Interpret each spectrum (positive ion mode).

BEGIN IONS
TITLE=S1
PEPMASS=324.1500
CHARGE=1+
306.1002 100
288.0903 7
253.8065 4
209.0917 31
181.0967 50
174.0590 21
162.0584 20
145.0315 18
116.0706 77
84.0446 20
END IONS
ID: By mass alone: 116.0706 C5H10NO2+, 84.0446 C4H6NO+. Possible markers: 84.0446 (glutamate or glutamine fragment). No confident formula. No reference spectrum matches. Retention time: 0.8 min.

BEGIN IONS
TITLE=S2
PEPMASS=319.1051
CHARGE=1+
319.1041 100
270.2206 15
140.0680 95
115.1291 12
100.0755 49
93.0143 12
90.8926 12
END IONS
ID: By mass alone: 100.0755 C5H10NO+. Candidate ion formulas, none certain: C17H14F3N2O+ (65% of fragment height). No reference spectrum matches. Retention time: 0.6 min.

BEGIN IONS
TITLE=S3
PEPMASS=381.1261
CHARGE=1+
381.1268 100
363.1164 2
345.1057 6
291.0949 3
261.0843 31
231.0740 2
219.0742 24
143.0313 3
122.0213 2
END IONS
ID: C15H22N2NaO8+; most likely C15H22N2O8 as [M+Na]+. No structure assigned. Another ion of the same compound would help confirm this. Confidence 0.88. Retention time: 0.5 min.
Peaks:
- 122.0213: C4H5NNaO2+
- 143.0313: C4H8NaO4+
- 219.0742: C9H12N2NaO3+
- 231.0740: C10H12N2NaO3+
- 261.0843: C11H14N2NaO4+
- 291.0949: C12H16N2NaO5+ (loss of C3H6O3)
- 363.1164: C15H20N2NaO7+ (loss of H2O)
- 381.1268: precursor

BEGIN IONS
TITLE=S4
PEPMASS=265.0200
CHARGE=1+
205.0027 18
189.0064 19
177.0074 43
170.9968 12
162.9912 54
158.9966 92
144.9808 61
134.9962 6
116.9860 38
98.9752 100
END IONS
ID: Likely calcium adduct ion: CaC5H14O8Na+. Confidence 0.74. Retention time: 0.7 min.

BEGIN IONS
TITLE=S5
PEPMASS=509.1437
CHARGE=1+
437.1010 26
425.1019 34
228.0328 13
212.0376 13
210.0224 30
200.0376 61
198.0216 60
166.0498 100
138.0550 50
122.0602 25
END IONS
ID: By mass alone: 138.0550 C7H8NO2+, 122.0602 C7H8NO+. Candidate ion formulas, none certain: C19H29N2O12S+ (100% of fragment height). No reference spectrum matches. Retention time: 1.3 min.

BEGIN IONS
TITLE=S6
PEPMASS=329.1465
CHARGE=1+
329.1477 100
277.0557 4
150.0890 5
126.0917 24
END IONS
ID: Tentative composition C16H22N2NaO4+. A better scan would help confirm this. Confidence 0.67. Retention time: 0.7 min.
Peaks:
- 126.0917: C7H12NO+
- 150.0890: C7H13NNaO+
- 329.1477: precursor

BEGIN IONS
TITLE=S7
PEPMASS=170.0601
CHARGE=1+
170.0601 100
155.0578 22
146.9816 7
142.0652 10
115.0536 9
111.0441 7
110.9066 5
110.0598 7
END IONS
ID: Ion formula C11H8NO+; adduct and structure open. Possibly formed in the source. Retention time: 1.2 min.

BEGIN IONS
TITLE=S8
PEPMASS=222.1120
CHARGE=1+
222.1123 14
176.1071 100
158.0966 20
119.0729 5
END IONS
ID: Tentatively 2-(2-oxopropylamino)-3-phenylpropanoic acid, CC(=O)CNC(Cc1ccccc1)C(=O)O (C12H15NO3, [M+H]+). Confidence 0.55. Retention time: 0.7 min.
Ranked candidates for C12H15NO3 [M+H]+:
- 2-(2-oxopropylamino)-3-phenylpropanoic acid, CC(=O)CNC(Cc1ccccc1)C(=O)O: 0.55
- none of these: 0.45
Peaks:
- 158.0966: C11H12N+ (loss of CH2O2 + H2O)
- 176.1071: C11H14NO+ (loss of CH2O2)
- 222.1123: precursor

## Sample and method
Organism or sample type: Zea mays
Acquired on: Q-Exactive
Preparation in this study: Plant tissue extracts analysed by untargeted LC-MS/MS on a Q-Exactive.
Material: root
Time: time point T4
Treatment: uninoculated control
Title: Corn Time Laps II
